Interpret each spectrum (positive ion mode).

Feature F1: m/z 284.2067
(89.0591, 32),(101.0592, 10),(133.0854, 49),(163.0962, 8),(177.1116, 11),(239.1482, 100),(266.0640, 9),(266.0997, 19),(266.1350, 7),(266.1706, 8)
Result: Best ion formula, uncertain: C12H30NO6+. (p = 0.76). Retention 121 s.
Peaks: m/z 89.0591 C4H9O2+ | m/z 101.0592 C5H9O2+ | m/z 133.0854 C6H13O3+ | m/z 239.1482 C10H23O6+ loss of C2H7N

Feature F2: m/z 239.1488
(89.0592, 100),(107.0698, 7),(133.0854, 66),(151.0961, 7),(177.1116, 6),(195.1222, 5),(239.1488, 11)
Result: [M+H]+ of C10H22O6; best candidate, uncertain: pentaethylene glycol, OCCOCCOCCOCCOCCO. Likely class: Organooxygen compounds. (p = 0.61). Retention 127 s.
Structure candidates for C10H22O6 [M+H]+, most likely first: pentaethylene glycol, OCCOCCOCCOCCOCCO, p=61% | something else, p=39%
Peaks: m/z 89.0592 C4H9O2+ | m/z 107.0698 C4H11O3+ | m/z 133.0854 C6H13O3+ | m/z 151.0961 C6H15O4+ loss of C4H8O2 | m/z 177.1116 C8H17O4+ loss of C2H6O2 | m/z 195.1222 C8H19O5+ loss of C2H4O | m/z 239.1488 precursor

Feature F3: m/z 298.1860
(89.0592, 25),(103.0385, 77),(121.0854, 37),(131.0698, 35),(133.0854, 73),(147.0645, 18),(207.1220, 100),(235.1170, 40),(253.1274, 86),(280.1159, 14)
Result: C12H28NO7+; most likely C12H24O7 as [M+NH4]+. No structure assigned. (p = 0.80). Retention 135 s.
Structure candidates for C12H24O7 [M+NH4]+, most likely first: CCOC(=O)COCCOCCOCCOCCO, p=26% | something else, p=74%
Peaks: m/z 89.0592 C4H9O2+ | m/z 103.0385 C4H7O3+ | m/z 121.0854 C5H13O3+ | m/z 131.0698 C6H11O3+ | m/z 133.0854 C6H13O3+ | m/z 147.0645 C6H11O4+ | m/z 207.1220 C9H19O5+ loss of C3H9NO2 | m/z 235.1170 C10H19O6+ loss of C2H9NO | m/z 253.1274 C10H21O7+ loss of C2H7N

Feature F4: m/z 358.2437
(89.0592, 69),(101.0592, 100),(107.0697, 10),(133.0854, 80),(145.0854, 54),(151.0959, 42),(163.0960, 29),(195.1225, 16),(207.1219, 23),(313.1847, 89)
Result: C15H36NO8+; most likely C15H32O8 as [M+NH4]+. No structure assigned. (p = 0.85). Retention 140 s.
Peaks: m/z 89.0592 C4H9O2+ | m/z 101.0592 C5H9O2+ | m/z 107.0697 C4H11O3+ | m/z 133.0854 C6H13O3+ | m/z 145.0854 C7H13O3+ | m/z 151.0959 C6H15O4+ | m/z 163.0960 C7H15O4+ | m/z 195.1225 C8H19O5+ | m/z 313.1847 C13H29O8+ loss of C2H7N

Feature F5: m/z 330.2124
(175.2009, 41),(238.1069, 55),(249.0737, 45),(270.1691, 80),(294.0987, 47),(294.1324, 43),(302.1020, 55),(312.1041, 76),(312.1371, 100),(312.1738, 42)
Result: Best ion formula, uncertain: C13H32NO8+. This ion alone may not settle the call. Retention 142 s.

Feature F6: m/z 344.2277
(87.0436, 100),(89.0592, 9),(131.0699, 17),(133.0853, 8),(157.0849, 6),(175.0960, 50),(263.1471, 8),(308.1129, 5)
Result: [M+NH4]+ of C14H30O8, probably heptaethylene glycol, OCCOCCOCCOCCOCCOCCOCCO. Likely class: Organooxygen compounds. (p = 0.80). Retention 144 s.
Structure candidates for C14H30O8 [M+NH4]+, most likely first: heptaethylene glycol, OCCOCCOCCOCCOCCOCCOCCO, p=80% | something else, p=20%
Peaks: m/z 87.0436 C4H7O2+ | m/z 89.0592 C4H9O2+ from *CCOCCO | m/z 131.0699 C6H11O3+ | m/z 133.0853 C6H13O3+ from *CCOCCOCCO | m/z 157.0849 C8H13O3+ | m/z 175.0960 C8H15O4+ | m/z 263.1471 C12H23O6+ loss of C2H11NO2

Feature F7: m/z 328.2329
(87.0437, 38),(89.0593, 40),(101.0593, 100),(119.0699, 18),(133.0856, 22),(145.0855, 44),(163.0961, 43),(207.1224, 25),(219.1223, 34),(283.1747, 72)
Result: C14H34NO7+; most likely C14H30O7 as [M+NH4]+. No structure assigned. (p = 0.76). Retention 146 s.
Peaks: m/z 87.0437 C4H7O2+ | m/z 89.0593 C4H9O2+ | m/z 101.0593 C5H9O2+ | m/z 119.0699 C5H11O3+ | m/z 133.0856 C6H13O3+ | m/z 145.0855 C7H13O3+ | m/z 163.0961 C7H15O4+ | m/z 283.1747 C12H27O7+ loss of C2H7N

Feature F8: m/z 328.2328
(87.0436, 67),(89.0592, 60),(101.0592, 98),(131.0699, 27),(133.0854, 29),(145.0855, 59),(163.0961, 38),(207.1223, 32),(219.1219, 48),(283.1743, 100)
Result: C14H34NO7+; most likely C14H30O7 as [M+NH4]+. No structure assigned. (p = 0.76). Retention 148 s.
Peaks: m/z 87.0436 C4H7O2+ | m/z 89.0592 C4H9O2+ | m/z 101.0592 C5H9O2+ | m/z 131.0699 C6H11O3+ | m/z 133.0854 C6H13O3+ | m/z 145.0855 C7H13O3+ | m/z 163.0961 C7H15O4+ | m/z 283.1743 C12H27O7+ loss of C2H7N

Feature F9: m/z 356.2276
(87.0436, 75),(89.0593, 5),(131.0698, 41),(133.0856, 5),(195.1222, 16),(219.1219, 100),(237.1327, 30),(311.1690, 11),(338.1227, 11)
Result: C15H34NO8+; most likely C15H30O8 as [M+NH4]+. No structure assigned. (p = 0.77). Retention 149 s.
Structure candidates for C15H30O8 [M+NH4]+, most likely first: COCCOCCOCCOCCOCCOCCC(=O)OC, p=16% | something else, p=84%
Peaks: m/z 87.0436 C4H7O2+ | m/z 89.0593 C4H9O2+ | m/z 131.0698 C6H11O3+ | m/z 133.0856 C6H13O3+ | m/z 195.1222 C8H19O5+ | m/z 237.1327 C10H21O6+ | m/z 311.1690 C13H27O8+ loss of C2H7N

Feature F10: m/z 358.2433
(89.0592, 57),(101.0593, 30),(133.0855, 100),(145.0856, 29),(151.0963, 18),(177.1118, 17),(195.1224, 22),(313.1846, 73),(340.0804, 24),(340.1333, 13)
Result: C15H36NO8+; most likely C15H32O8 as [M+NH4]+. No structure assigned. (p = 0.83). Retention 152 s.
Peaks: m/z 89.0592 C4H9O2+ | m/z 101.0593 C5H9O2+ | m/z 133.0855 C6H13O3+ | m/z 145.0856 C7H13O3+ | m/z 151.0963 C6H15O4+ | m/z 177.1118 C8H17O4+ | m/z 195.1224 C8H19O5+ | m/z 313.1846 C13H29O8+ loss of C2H7N

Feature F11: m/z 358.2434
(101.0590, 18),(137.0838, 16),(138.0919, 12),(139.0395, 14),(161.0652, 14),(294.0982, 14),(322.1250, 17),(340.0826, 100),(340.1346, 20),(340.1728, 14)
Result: Best ion formula, uncertain: C15H36NO8+. This scan alone may not settle the call. Retention 154 s.

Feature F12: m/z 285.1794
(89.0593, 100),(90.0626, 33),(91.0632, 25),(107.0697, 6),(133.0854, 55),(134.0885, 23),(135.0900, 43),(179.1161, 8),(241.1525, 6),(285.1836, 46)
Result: Small ions: 133.0854 C6H13O3+, 107.0697 C4H11O3+, 89.0593 C4H9O2+. Often a marker: 133.0854 (polyethylene glycol unit), 89.0593 (polyethylene glycol unit); isomers are possible. Retention 158 s.

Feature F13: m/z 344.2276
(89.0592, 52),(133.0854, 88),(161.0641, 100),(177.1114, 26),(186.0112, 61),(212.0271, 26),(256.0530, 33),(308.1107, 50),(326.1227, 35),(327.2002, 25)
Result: Best ion formula, uncertain: C14H34NO8+. Retention 158 s.

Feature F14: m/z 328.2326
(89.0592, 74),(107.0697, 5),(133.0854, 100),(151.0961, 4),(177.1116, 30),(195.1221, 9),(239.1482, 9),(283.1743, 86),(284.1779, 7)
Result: [M+NH4]+ of C14H30O7; best candidate, uncertain: CCOCCOCCOCCOCCOCCOCCO. Likely class: Organooxygen compounds. (p = 0.63). Retention 159 s.
Structure candidates for C14H30O7 [M+NH4]+, most likely first: CCOCCOCCOCCOCCOCCOCCO, p=63% | something else, p=37%
Peaks: m/z 89.0592 C4H9O2+ | m/z 107.0697 C4H11O3+ | m/z 133.0854 C6H13O3+ | m/z 151.0961 C6H15O4+ | m/z 177.1116 C8H17O4+ | m/z 195.1221 C8H19O5+ | m/z 239.1482 C10H23O6+ loss of C4H11NO | m/z 283.1743 C12H27O7+ loss of C2H7N

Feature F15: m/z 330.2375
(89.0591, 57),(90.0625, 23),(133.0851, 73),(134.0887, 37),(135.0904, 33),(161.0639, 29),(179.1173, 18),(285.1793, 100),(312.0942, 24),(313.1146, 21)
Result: Mass differences fit C2H7N to 285.1793. Small ions: 133.0851 C6H13O3+, 89.0591 C4H9O2+. Often a marker: 133.0851 (polyethylene glycol unit), 89.0591 (polyethylene glycol unit); isomers are possible. Retention 159 s.

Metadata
Source given for the study: environmental samples
Mass spectrometer: LTQ Orbitrap Elite
Material: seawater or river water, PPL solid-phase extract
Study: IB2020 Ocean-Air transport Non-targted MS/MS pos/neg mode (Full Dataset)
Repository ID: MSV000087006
